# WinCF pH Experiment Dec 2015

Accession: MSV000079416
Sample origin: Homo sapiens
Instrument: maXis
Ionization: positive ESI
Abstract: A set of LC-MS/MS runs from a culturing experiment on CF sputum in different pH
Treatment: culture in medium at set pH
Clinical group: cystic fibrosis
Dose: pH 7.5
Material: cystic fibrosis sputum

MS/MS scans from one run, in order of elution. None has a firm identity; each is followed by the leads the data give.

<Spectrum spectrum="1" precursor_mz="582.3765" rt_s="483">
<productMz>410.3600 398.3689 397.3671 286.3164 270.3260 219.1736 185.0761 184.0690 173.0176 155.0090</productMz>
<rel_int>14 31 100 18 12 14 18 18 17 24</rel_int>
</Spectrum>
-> A weak lead: PS O-22:0, C28H56NO9P, [M+H]+. This scan alone may not settle the call. Confidence 0.54.
Peak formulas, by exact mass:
- m/z 410.3600 C25H48NO3+
- m/z 397.3671 C25H49O3+
- m/z 219.1736 C15H23O+
- m/z 155.0090 C3H8O5P+

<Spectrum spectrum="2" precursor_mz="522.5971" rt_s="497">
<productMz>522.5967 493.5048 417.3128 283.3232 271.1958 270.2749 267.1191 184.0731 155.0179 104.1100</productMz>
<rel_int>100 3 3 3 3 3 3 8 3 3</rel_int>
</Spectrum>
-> Unknown.

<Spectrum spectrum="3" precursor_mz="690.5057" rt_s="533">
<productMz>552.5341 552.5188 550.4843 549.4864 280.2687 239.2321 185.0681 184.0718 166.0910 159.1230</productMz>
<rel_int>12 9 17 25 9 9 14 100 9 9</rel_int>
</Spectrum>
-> Tentative composition C37H73NO8P+. Likely class: Glycerophospholipids. Confidence 0.82.
Peak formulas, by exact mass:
- m/z 552.5341 C35H70NO3+
- m/z 549.4864 C35H65O4+
- m/z 185.0681 C8H11NO4+•

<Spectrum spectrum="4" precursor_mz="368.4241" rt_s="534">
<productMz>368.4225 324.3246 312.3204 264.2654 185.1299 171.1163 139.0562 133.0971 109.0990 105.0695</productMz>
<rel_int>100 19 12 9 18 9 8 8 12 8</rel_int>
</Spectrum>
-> By mass alone: 105.0695 C8H9+.

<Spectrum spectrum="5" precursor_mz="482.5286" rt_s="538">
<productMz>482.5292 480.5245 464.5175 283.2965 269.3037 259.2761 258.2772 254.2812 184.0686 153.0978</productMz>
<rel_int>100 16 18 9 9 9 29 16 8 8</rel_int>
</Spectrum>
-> Losses from the precursor: H2O to 464.5175.

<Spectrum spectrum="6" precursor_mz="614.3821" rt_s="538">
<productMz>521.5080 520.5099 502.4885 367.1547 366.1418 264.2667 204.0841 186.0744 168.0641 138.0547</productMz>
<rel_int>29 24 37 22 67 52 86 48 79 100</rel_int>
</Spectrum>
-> Not annotated.

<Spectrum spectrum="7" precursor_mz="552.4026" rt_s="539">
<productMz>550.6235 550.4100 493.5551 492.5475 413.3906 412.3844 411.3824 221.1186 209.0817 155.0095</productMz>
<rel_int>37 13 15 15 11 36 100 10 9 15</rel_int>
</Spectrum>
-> Tentative composition C28H59NO7P+. This scan alone may not settle the call.

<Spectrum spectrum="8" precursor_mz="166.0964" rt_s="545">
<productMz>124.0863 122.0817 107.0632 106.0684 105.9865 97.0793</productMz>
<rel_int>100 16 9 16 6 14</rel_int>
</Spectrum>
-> C8H12N3O+; most likely C8H11N3O as [M+H]+. No structure assigned. Confidence 0.79.
Peak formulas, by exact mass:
- m/z 124.0863 C6H10N3+
Structure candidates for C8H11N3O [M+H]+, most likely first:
- CC(=O)Nc1nc(N)ccc1C (in silico), p=0.07
- CC(=O)Nc1cc(C)cc(N)n1 (in silico), p=0.05
- CC(=O)Nc1ccc(C)c(N)n1 (in silico), p=0.04
- other, p=0.84

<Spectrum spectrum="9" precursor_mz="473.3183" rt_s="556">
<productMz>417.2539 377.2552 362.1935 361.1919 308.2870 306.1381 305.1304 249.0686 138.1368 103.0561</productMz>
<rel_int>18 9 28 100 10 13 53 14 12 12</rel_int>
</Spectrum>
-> Tentative composition C29H46O3P+. This scan alone may not settle the call. Confidence 0.66.
Peak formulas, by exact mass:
- m/z 417.2539 C25H38O3P+
- m/z 361.1919 C21H30O3P+
- m/z 306.1381 C17H23O3P+•
- m/z 305.1304 C17H22O3P+
Structure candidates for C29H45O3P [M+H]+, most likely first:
- CC(C)(C)c1ccc(OP(C)(=O)Oc2ccc(C(C)(C)C)cc2C(C)(C)C)c(C(C)(C)C)c1, p=0.16
- bis(2,4-ditert-butylphenyl) methyl phosphite, COP(Oc1ccc(C(C)(C)C)cc1C(C)(C)C)Oc1ccc(C(C)(C)C)cc1C(C)(C)C, p=0.09
- Cc1cc(C(C)(C)C)c(OP(O)Oc2ccc(C(C)(C)C)cc2C(C)(C)C)c(C(C)(C)C)c1, p=0.07
- other, p=0.68

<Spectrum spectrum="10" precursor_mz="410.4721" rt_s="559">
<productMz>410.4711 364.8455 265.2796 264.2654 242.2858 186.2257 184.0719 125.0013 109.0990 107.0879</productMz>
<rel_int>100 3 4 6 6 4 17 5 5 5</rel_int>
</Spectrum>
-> Not annotated.

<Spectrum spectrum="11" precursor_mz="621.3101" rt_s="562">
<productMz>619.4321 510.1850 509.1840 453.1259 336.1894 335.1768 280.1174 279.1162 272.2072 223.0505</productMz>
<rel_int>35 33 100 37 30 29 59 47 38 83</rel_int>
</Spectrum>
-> Tentative composition C33H51O7P2+. This scan alone may not settle the call.

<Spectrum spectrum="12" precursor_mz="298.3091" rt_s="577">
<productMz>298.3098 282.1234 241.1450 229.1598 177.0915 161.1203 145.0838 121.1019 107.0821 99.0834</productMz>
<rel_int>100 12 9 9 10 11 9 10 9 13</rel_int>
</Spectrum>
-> Tentative composition C19H40NO+. This scan alone may not settle the call.

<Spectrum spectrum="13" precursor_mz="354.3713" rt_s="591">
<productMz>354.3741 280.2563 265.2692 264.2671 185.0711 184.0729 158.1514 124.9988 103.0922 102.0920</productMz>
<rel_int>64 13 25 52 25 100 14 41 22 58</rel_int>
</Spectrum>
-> By mass alone: 102.0920 C5H12NO+.

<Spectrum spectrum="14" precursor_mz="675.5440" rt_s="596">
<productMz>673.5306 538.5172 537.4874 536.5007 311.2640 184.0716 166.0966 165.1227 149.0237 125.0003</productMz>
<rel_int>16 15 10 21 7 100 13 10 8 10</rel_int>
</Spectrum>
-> A weak lead: SM 32:1;O2, C37H75N2O6P, [M+H]+. Confidence 0.58.
Peak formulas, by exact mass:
- m/z 538.5172 C34H68NO3+
- m/z 536.5007 C34H66NO3+
- m/z 165.1227 C6H17N2O3+
- m/z 149.0237 C8H5O3+
- m/z 125.0003 C2H6O4P+

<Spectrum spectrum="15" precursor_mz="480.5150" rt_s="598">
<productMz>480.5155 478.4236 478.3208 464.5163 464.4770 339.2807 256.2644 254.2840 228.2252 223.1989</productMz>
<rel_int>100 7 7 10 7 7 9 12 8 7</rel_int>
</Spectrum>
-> Tentative composition C32H66NO+. This scan alone may not settle the call.

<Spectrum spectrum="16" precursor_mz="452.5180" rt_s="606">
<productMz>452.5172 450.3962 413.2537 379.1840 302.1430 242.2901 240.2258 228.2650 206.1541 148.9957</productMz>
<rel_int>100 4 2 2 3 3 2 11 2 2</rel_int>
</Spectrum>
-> Tentative composition C31H66N+. This scan alone may not settle the call.

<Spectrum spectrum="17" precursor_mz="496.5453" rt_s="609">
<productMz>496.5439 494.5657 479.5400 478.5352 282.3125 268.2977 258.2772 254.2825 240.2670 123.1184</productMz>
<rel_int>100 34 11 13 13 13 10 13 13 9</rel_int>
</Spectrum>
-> Losses from the precursor: H2O to 478.5352.

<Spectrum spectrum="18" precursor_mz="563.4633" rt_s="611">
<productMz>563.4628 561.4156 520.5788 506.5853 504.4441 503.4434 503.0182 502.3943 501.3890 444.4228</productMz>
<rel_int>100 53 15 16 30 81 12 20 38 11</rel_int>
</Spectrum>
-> Losses from the precursor: C2H4O2 to 503.4434.

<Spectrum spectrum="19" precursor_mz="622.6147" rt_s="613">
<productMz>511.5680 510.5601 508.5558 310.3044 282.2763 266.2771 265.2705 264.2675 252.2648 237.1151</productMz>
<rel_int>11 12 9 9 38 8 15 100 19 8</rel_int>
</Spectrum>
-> A weak lead: Cer 40:1;O2, C40H79NO3, [M+H]+. This scan alone may not settle the call. Confidence 0.70.
Peak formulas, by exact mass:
- m/z 510.5601 C34H72NO+
- m/z 282.2763 C18H36NO+
- m/z 264.2675 C18H34N+

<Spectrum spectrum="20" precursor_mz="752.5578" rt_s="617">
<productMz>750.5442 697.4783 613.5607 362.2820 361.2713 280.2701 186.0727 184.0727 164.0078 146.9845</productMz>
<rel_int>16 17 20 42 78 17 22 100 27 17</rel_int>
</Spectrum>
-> Tentative composition C43H79NO7P+. Likely class: Glycerophospholipids. Confidence 0.69.
Peak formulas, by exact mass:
- m/z 361.2713 C23H37O3+
- m/z 146.9845 C4H4O4P+

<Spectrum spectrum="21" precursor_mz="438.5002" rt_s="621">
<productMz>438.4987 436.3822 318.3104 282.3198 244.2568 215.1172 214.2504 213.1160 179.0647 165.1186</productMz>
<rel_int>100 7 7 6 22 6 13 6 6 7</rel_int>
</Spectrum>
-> No confident match or formula.

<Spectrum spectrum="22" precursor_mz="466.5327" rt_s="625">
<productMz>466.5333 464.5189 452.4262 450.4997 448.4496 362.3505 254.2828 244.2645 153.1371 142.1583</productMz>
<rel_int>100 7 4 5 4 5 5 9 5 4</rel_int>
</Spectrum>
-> Tentative composition C32H68N+. This scan alone may not settle the call.

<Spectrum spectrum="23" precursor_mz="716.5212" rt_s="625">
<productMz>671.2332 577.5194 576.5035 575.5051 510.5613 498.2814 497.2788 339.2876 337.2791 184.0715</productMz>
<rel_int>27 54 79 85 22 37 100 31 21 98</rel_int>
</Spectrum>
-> Tentative composition C39H75NO8P+. Likely class: Glycerophospholipids. Confidence 0.84.
Peak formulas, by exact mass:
- m/z 577.5194 C37H69O4+
- m/z 575.5051 C37H67O4+
- m/z 510.5613 C34H72NO+
- m/z 339.2876 C21H39O3+

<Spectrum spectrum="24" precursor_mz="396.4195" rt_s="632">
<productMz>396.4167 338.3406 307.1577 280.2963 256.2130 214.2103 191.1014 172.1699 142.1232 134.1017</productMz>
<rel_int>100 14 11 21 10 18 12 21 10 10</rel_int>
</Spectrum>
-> Tentative composition C26H54NO+. This scan alone may not settle the call.

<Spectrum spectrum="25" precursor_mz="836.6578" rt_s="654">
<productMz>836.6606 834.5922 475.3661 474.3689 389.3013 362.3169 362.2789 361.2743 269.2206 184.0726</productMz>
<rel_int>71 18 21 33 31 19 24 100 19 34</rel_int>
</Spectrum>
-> Unassigned.

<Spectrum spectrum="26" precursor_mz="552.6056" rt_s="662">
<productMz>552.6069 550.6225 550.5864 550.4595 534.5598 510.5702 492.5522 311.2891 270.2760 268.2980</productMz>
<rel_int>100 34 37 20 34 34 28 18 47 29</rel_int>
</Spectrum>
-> Tentative composition C37H78NO+. Much of the strong signal is not assigned to this ion.

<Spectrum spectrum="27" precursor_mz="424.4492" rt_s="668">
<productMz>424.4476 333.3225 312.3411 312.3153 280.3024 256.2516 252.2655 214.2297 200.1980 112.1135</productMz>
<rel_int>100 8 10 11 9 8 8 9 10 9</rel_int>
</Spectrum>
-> Tentative composition C28H58NO+. This scan alone may not settle the call.

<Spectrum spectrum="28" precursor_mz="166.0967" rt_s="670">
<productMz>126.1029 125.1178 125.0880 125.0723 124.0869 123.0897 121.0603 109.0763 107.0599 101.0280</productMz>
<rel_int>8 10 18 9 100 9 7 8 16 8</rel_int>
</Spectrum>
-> C8H12N3O+; most likely C8H11N3O as [M+H]+. No structure assigned. This scan alone may not settle the call. Confidence 0.84.
Peak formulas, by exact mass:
- m/z 124.0869 C6H10N3+
- m/z 109.0763 C6H9N2+
- m/z 107.0599 C6H7N2+
Structure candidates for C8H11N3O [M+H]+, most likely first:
- CC(=O)Nc1ccc(C)c(N)n1 (in silico), p=0.06
- CC(=O)Nc1nc(N)ccc1C (in silico), p=0.05
- CC(=O)Nc1cc(C)cc(N)n1 (in silico), p=0.03
- other, p=0.86

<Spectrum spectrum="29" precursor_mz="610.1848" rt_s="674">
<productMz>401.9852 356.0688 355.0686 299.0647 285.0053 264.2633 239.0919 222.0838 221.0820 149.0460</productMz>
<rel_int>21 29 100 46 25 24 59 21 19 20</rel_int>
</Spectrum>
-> Likely siloxane background ion. This scan alone may not settle the call. Confidence 0.90.

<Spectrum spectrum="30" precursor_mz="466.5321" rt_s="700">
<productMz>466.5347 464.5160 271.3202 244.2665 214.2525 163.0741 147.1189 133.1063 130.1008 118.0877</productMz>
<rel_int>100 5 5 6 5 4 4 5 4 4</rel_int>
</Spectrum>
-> Tentative composition C32H68N+.

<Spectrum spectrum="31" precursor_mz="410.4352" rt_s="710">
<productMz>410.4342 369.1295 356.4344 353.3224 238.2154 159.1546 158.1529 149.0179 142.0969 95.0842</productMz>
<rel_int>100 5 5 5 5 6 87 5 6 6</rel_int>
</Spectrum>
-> Tentative composition C27H56NO+. This scan alone may not settle the call. Confidence 0.86.
Peak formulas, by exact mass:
- m/z 410.4342 C27H56NO+ precursor
- m/z 158.1529 C9H20NO+
- m/z 95.0842 C7H11+

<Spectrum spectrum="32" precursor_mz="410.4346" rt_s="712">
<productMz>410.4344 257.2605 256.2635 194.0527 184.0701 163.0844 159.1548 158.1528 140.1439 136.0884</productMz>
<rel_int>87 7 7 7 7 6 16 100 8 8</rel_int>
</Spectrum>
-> Tentative composition C27H56NO+. This scan alone may not settle the call. Confidence 0.88.
Peak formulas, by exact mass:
- m/z 410.4344 C27H56NO+ precursor
- m/z 256.2635 C16H34NO+
- m/z 158.1528 C9H20NO+
- m/z 140.1439 C9H18N+

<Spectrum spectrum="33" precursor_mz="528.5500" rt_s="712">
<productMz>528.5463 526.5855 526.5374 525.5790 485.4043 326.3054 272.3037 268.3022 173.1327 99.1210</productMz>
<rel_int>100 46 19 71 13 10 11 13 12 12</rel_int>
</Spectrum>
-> By mass alone: 173.1327 C13H17+.

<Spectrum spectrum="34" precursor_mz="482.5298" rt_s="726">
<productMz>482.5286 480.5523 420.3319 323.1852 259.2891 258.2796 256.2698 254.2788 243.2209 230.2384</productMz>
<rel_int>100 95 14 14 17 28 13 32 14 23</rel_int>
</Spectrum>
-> Not annotated.
